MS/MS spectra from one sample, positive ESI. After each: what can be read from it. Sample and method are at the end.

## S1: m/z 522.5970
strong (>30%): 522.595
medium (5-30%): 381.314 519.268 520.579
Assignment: The ion is C36H76N+. tR 766 s.

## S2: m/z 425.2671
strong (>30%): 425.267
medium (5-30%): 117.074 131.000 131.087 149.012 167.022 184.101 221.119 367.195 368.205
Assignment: The ion is C25H38NaO4+. This ion alone may not settle the call. tR 483 s.

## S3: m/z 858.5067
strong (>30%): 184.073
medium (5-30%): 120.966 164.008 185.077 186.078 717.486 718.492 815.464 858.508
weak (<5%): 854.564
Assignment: Tentative composition C49H74NNaO8P+. This ion alone may not settle the call. tR 599 s.
Assigned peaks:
  164.008 = C2H8NNaO4P+
  815.464 = C47H69NaO8P+ (C2H5N lost)
  858.508 = precursor

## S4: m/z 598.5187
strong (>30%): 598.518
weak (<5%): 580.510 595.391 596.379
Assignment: The ion is C37H69NNaO3+. This ion alone may not settle the call. tR 689 s.

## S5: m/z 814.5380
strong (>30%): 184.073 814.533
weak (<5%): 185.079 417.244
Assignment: Tentative composition C45H78NNaO8P+. Likely class: Glycerophospholipids. This ion alone may not settle the call. tR 637 s.

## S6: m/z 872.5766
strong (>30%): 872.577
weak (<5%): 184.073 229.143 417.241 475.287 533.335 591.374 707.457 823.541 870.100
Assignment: Tentative composition C50H83NO9P+. A better scan would help confirm this. tR 656 s.

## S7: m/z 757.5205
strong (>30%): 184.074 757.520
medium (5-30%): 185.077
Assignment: Tentative composition C41H75NO9P+. The selected precursor is its M+1 isotope peak. tR 596 s.

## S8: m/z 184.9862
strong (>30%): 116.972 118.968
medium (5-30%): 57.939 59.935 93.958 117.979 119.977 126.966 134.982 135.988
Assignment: Reads as inorganic or metal-containing ion. tR 679 s.

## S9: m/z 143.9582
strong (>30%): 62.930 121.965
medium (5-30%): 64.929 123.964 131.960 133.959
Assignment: Reads as inorganic or metal-containing ion. tR 734 s.

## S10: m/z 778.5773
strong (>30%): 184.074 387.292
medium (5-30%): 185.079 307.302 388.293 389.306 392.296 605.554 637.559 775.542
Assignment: Tentative composition C45H81NO7P+. Likely class: Glycerophospholipids. tR 567 s.
Assigned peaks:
  387.292 = C28H37N+•
  389.306 = C25H41O3+
  392.296 = C27H38NO+
  637.559 = C43H73O3+

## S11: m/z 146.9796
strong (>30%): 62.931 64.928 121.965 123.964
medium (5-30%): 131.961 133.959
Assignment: Reads as inorganic or metal-containing ion. tR 788 s.

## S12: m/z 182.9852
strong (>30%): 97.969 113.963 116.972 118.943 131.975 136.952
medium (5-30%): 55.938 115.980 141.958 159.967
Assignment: Reads as inorganic or metal-containing ion. tR 801 s.

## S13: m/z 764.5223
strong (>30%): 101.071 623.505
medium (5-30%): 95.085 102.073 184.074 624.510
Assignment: The ion is C43H75NO8P+. Some main peaks are unassigned, so the spectrum may be mixed. tR 706 s.

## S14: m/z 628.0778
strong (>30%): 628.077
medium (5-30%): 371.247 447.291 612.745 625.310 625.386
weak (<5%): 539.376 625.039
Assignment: Reads as inorganic or metal-containing ion. A better scan would help confirm this. tR 677 s.

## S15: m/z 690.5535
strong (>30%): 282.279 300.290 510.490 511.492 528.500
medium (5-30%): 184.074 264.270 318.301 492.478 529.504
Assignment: Tentatively the lipid HexCer 32:0;O3 (C38H75NO9, [M+H]+). tR 573 s.
Assigned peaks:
  264.270 = C18H34N+
  282.279 = C18H36NO+
  300.290 = C18H38NO2+
  318.301 = C18H40NO3+
  492.478 = C32H62NO2+
  510.490 = C32H64NO3+
  528.500 = C32H66NO4+

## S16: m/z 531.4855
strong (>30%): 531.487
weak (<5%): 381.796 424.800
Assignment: The ion is C32H64N2NaO2+. This ion alone may not settle the call. tR 671 s.

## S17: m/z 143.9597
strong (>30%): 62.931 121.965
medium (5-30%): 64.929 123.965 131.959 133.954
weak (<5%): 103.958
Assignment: Reads as inorganic or metal-containing ion. tR 765 s.

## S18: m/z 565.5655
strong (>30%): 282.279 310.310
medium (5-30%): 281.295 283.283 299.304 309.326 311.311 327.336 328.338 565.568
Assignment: Tentatively N-[2-(hexadecanoylamino)ethyl]octadecanamide, CCCCCCCCCCCCCCCCCC(=O)NCCNC(=O)CCCCCCCCCCCCCCC or a related isomer (C36H72N2O2, [M+H]+). tR 785 s.
Assigned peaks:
  281.295 = C18H37N2+
  282.279 = C18H36NO+
  309.326 = C20H41N2+
  310.310 = C20H40NO+
  327.336 = C20H43N2O+
  565.568 = precursor
Possible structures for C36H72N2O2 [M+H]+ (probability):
  0.64 N-[2-(hexadecanoylamino)ethyl]octadecanamide, CCCCCCCCCCCCCCCCCC(=O)NCCNC(=O)CCCCCCCCCCCCCCC
  0.36 not listed

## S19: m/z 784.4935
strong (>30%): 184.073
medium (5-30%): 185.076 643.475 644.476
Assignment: Tentative composition C45H71NO8P+. tR 576 s.
Assigned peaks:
  643.475 = C43H63O4+

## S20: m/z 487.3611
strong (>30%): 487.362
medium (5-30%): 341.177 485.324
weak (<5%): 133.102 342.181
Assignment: The ion is C25H52NaO7+. This ion alone may not settle the call. tR 491 s.

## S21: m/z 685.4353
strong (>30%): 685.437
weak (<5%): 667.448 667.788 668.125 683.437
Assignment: The ion is C42H63NaO4P+. This ion alone may not settle the call. tR 706 s.

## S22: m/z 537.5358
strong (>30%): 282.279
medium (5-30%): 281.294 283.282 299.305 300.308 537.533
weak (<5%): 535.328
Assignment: Tentatively N-[2-(hexadecanoylamino)ethyl]hexadecanamide, CCCCCCCCCCCCCCCC(=O)NCCNC(=O)CCCCCCCCCCCCCCC or a related isomer (C34H68N2O2, [M+H]+). Likely class: Fatty Acyls. tR 718 s.
Assigned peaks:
  281.294 = C18H37N2+
  282.279 = C18H36NO+
  299.305 = C18H39N2O+
  537.533 = precursor
Possible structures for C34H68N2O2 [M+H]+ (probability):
  0.68 N-[2-(hexadecanoylamino)ethyl]hexadecanamide, CCCCCCCCCCCCCCCC(=O)NCCNC(=O)CCCCCCCCCCCCCCC
  0.32 not listed

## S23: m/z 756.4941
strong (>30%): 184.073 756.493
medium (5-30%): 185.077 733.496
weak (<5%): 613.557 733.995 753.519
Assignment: Likely the lipid PC 36:8 (C44H72NO8P, [M+H-H2O]+). A better scan would help confirm this. tR 618 s.

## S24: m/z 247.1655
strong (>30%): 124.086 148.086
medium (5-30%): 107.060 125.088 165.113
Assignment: Tentative composition C12H19N6+. tR 789 s.
Assigned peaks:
  107.060 = C6H7N2+
  124.086 = C6H10N3+
  148.086 = C8H10N3+ (C4H9N3 lost)
  165.113 = C8H13N4+ (C4H6N2 lost)

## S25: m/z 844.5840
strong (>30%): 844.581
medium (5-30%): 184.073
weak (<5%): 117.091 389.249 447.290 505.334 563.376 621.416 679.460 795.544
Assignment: Tentative composition C49H83NO8P+. A better scan would help confirm this. tR 631 s.
Assigned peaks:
  117.091 = C6H13O2+
  389.249 = C27H33O2+
  447.290 = C30H39O3+
  563.376 = C36H51O5+
  844.581 = precursor

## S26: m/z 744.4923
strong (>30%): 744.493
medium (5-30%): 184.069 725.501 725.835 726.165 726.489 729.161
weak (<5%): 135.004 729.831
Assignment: Tentative composition C41H72NNaO7P+. This ion alone may not settle the call. tR 767 s.

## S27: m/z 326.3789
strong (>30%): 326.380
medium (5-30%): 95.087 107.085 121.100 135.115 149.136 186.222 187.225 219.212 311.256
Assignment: The ion is C22H48N+. tR 476 s.

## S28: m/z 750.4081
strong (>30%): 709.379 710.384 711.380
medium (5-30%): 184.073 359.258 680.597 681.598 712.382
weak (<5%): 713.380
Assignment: Candidate ion formulas, none certain: C39H60NO13+ (score 0.31, explains 63%). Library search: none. tR 786 s.

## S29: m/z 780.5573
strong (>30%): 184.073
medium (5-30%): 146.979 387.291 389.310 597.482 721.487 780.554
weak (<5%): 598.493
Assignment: Tentative composition C42H80NNaO8P+. Likely class: Glycerophospholipids. tR 537 s.
Assigned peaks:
  387.291 = C25H39O3+
  780.554 = precursor

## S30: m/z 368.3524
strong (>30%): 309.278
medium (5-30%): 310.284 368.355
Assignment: C23H46NO2+; most likely C23H46NO2 as [M]+. No structure assigned. tR 471 s.
Assigned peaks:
  309.278 = C20H37O2+ (C3H9N lost)
  368.355 = precursor

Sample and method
Source given for the study: food metagenome
Instrument: maXis
Sample metadata: material: Smelt_raw; method: C18 reverse phase UHPLC, ESI positive, Bruker maXis impact HD; setting: solid material, frozen; extract: ethanol-water (19:1)
Study: GFOP - Food - Beverage - Data set 1
Keywords: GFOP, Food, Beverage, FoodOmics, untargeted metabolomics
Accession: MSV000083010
